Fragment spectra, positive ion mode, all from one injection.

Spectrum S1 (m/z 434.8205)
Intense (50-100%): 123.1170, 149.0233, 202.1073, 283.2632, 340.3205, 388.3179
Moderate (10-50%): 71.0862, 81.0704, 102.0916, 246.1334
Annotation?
Small ions: 102.0916 C5H12NO+, 81.0704 C6H9+, 71.0862 C5H11+. No confident formula. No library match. Retention time: 397 s.

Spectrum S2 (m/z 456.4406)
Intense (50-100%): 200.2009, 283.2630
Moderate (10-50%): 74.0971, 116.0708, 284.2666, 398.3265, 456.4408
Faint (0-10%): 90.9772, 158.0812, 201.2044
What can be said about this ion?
Best ion formula, uncertain: C28H58NO3+. (p = 0.89). Retention time: 367 s.

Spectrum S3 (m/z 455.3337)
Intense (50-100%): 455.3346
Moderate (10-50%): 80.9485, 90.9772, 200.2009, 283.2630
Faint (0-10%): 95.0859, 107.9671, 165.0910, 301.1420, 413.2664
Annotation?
Small ions: 95.0859 C7H11+. No confident formula. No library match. Retention time: 370 s.

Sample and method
Species: Mus musculus
Acquired on: Q Exactive Plus
Strain: Neuro-2a
Dose: 0
Treatment: untreated control
Material: cells
Project: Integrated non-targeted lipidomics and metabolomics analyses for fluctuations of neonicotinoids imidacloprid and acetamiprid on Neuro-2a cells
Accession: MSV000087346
